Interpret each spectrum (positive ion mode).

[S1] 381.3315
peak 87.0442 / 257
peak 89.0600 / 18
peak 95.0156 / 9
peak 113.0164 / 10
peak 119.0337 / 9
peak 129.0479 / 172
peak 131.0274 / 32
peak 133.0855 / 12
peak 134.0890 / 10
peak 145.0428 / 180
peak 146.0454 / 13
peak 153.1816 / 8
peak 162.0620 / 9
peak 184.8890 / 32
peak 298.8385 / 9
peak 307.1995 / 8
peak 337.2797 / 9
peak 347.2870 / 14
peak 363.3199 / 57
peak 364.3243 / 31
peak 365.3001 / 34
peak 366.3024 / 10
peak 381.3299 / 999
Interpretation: Precursor loses H2O to 363.3199. Formula: undetermined. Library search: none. Elutes at 10.7 min.

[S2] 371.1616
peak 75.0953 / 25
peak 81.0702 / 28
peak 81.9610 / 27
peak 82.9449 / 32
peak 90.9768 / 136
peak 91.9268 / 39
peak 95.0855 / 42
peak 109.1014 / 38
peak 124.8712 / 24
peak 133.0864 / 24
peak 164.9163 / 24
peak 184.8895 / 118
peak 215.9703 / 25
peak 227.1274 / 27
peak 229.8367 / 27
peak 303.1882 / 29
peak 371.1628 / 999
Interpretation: Likely metal adduct ion. A better scan would help confirm this. (p = 0.79). Elutes at 10.8 min.

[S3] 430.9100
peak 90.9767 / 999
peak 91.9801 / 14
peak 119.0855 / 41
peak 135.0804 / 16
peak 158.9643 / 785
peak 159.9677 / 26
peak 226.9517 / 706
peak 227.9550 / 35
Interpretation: Likely inorganic or metal-containing ion. (p = 0.80). Elutes at 10.8 min.

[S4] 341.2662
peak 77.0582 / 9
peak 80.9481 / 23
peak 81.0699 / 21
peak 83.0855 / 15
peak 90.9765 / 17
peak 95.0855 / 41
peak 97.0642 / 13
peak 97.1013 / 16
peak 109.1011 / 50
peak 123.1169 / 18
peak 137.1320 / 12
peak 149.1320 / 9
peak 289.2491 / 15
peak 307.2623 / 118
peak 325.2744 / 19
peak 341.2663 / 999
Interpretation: Ion formula probably C18H38NaO4+. Elutes at 10.8 min.

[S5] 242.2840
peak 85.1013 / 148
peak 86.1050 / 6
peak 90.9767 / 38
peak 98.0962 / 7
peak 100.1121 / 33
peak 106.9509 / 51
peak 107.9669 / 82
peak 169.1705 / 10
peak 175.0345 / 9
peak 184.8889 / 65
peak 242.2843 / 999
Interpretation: Ion formula C16H36N+; adduct and structure open. Elutes at 10.9 min.

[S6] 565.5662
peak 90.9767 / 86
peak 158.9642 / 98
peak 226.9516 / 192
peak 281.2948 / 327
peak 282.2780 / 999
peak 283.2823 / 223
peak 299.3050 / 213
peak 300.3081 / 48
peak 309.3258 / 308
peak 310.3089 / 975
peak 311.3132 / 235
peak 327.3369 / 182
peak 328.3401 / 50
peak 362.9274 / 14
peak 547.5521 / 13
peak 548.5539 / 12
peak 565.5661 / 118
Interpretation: Likely N-[2-(hexadecanoylamino)ethyl]octadecanamide, CCCCCCCCCCCCCCCCCC(=O)NCCNC(=O)CCCCCCCCCCCCCCC or a close isomer (C36H72N2O2, [M+H]+). Likely class: Fatty Acyls. (p = 0.73). Elutes at 10.9 min.
Candidates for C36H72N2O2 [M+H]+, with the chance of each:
  N-[2-(hexadecanoylamino)ethyl]octadecanamide, CCCCCCCCCCCCCCCCCC(=O)NCCNC(=O)CCCCCCCCCCCCCCC (0.73)
  something else (0.27)
Peaks:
  281.2948 C18H37N2+
  282.2780 C18H36NO+
  299.3050 C18H39N2O+
  309.3258 C20H41N2+
  310.3089 C20H40NO+
  327.3369 C20H43N2O+
  565.5661 precursor

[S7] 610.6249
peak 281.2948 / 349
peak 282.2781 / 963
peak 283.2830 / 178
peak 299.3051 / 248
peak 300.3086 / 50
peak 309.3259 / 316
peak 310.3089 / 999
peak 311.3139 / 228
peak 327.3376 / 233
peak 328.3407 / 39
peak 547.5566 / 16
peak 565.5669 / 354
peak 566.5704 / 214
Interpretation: Ion formula probably C38H80N3O2+. Another ion of the same compound would help confirm this. (p = 0.90). Elutes at 11.0 min.
Peaks:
  281.2948 C18H37N2+
  282.2781 C18H36NO+
  299.3051 C18H39N2O+
  309.3259 C20H41N2+
  310.3089 C20H40NO+
  327.3376 C20H43N2O+
  565.5669 C36H73N2O2+ loss of C2H7N

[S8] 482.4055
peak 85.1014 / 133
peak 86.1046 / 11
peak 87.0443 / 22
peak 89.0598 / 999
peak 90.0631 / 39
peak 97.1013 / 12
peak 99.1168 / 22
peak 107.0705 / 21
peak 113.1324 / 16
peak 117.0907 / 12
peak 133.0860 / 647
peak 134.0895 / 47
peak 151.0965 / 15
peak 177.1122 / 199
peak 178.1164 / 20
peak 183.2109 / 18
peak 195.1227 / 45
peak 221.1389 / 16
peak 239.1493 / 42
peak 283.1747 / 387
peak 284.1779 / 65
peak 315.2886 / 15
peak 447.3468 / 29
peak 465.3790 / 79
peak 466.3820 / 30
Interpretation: C25H56NO7+; most likely C25H52O7 as [M+NH4]+. No structure assigned. Likely class: Organooxygen compounds. (p = 0.87). Elutes at 11.0 min.
Candidates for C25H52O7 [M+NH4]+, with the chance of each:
  CCCCCCCCCCCCCOCCOCCOCCOCCOCCOCCO (0.27)
  CCCCCCCCCCCC(C)OCCOCCOCCOCCOCCOCCO (in silico) (0.08)
  something else (0.65)
Peaks:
  85.1014 C6H13+
  195.1227 C8H19O5+
  239.1493 C10H23O6+
  283.1747 C12H27O7+
  465.3790 C25H53O7+ loss of NH3

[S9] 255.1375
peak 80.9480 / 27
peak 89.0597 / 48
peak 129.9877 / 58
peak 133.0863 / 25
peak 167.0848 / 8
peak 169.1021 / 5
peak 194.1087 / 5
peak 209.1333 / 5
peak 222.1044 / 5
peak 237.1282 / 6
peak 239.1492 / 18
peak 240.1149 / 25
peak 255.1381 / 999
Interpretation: Ion formula probably C17H19O2+. This spectrum alone may not be enough to confirm it. Elutes at 11.0 min.

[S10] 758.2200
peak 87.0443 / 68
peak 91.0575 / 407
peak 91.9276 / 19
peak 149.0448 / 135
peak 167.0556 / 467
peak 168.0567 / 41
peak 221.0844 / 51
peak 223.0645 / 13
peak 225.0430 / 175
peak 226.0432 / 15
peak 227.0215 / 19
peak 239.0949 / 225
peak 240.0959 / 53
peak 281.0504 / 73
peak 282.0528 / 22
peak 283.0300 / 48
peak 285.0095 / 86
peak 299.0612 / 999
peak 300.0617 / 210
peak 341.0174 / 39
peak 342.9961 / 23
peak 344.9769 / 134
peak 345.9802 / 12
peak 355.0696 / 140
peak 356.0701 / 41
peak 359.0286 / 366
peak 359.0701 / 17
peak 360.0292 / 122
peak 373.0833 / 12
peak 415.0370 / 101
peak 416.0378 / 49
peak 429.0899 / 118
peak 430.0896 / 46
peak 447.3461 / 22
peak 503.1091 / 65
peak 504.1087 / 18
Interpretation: Likely siloxane background ion. (p = 0.95). Elutes at 11.0 min.

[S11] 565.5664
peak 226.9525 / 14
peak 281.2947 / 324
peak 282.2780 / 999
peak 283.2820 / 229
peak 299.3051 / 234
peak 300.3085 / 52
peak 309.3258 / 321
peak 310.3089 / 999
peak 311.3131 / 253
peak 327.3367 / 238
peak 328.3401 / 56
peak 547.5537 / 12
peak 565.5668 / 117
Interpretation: Likely N-[2-(hexadecanoylamino)ethyl]octadecanamide, CCCCCCCCCCCCCCCCCC(=O)NCCNC(=O)CCCCCCCCCCCCCCC or a close isomer (C36H72N2O2, [M+H]+). Likely class: Fatty Acyls. (p = 0.73). Elutes at 11.0 min.
Candidates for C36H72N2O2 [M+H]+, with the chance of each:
  N-[2-(hexadecanoylamino)ethyl]octadecanamide, CCCCCCCCCCCCCCCCCC(=O)NCCNC(=O)CCCCCCCCCCCCCCC (0.73)
  something else (0.27)
Peaks:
  281.2947 C18H37N2+
  282.2780 C18H36NO+
  299.3051 C18H39N2O+
  309.3258 C20H41N2+
  310.3089 C20H40NO+
  327.3367 C20H43N2O+
  565.5668 precursor

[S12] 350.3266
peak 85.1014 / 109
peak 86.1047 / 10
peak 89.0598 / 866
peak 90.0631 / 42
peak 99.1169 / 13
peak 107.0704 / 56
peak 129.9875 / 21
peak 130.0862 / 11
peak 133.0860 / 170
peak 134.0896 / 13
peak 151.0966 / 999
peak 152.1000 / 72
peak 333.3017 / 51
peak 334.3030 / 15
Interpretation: Tentatively 2-[2-(2-tridecoxyethoxy)ethoxy]ethanol, CCCCCCCCCCCCCOCCOCCOCCO or a related isomer (C19H40O4, [M+NH4]+). Likely class: Organooxygen compounds. (p = 0.56). Elutes at 11.1 min.
Candidates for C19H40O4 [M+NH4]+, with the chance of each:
  2-[2-(2-tridecoxyethoxy)ethoxy]ethanol, CCCCCCCCCCCCCOCCOCCOCCO (0.56)
  2-[2-[2-(11-methyldodecoxy)ethoxy]ethoxy]ethanol, CC(C)CCCCCCCCCCOCCOCCOCCO (0.07)
  something else (0.37)
Peaks:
  85.1014 C6H13+
  107.0704 C4H11O3+
  151.0966 C6H15O4+
  333.3017 C19H41O4+ loss of NH3

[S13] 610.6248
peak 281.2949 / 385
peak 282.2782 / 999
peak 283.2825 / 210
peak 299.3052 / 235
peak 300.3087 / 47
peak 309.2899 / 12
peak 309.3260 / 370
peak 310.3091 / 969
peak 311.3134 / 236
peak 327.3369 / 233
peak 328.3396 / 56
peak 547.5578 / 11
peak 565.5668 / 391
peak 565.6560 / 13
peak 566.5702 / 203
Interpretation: Precursor loses C2H7N to 565.5668. Ranked ion formulas (unconfirmed): C38H80N3O2+ (score 0.74, explains 72%). If right, neutral C38H79N3O2, [M+H]+. Under C38H80N3O2+: main product ions: 565.5668 C36H73N2O2+, 327.3369 C20H43N2O+, 310.3091 C20H40NO+, 309.3260 C20H41N2+, 299.3052 C18H39N2O+, 282.2782 C18H36NO+, 281.2949 C18H37N2+. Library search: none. Elutes at 11.1 min.

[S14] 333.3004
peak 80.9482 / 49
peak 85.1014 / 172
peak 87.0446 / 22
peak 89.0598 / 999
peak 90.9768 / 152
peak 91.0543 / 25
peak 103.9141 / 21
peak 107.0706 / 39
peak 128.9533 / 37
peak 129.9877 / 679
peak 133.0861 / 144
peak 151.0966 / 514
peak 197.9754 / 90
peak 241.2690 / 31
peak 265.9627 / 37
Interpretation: Tentatively 2-[2-(2-tridecoxyethoxy)ethoxy]ethanol, CCCCCCCCCCCCCOCCOCCOCCO or a related isomer (C19H40O4, [M+H]+). Likely class: Organooxygen compounds. (p = 0.66). Elutes at 11.1 min.
Candidates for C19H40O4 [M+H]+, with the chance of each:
  2-[2-(2-tridecoxyethoxy)ethoxy]ethanol, CCCCCCCCCCCCCOCCOCCOCCO (0.66)
  something else (0.34)
Peaks:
  85.1014 C6H13+
  151.0966 C6H15O4+

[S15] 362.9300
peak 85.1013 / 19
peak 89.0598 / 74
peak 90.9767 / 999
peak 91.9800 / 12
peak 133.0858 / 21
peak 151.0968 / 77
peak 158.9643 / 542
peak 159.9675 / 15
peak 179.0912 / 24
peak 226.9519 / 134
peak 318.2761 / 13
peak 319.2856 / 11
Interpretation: Probably not a sample metabolite as such: salt cluster ion, C2H9O10SNa6+. (p = 0.97). Elutes at 11.1 min.

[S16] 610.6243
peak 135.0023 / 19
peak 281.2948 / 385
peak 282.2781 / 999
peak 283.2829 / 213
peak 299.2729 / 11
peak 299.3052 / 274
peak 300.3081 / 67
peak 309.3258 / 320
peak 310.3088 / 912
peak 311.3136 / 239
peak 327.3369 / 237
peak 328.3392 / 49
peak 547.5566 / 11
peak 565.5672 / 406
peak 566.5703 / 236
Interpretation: Precursor loses C2H7N to 565.5672. Ranked ion formulas (unconfirmed): C38H80N3O2+ (score 0.74, explains 71%). If right, neutral C38H79N3O2, [M+H]+. Under C38H80N3O2+: main product ions: 565.5672 C36H73N2O2+, 327.3369 C20H43N2O+, 310.3088 C20H40NO+, 309.3258 C20H41N2+, 299.3052 C18H39N2O+, 282.2781 C18H36NO+, 281.2948 C18H37N2+. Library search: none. Elutes at 11.2 min.

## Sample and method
Mass spectrometer: Q Exactive
Sample metadata: method: positive mode; run type: blank
Dataset: Marine DOM Hawaii K-Bay Survey
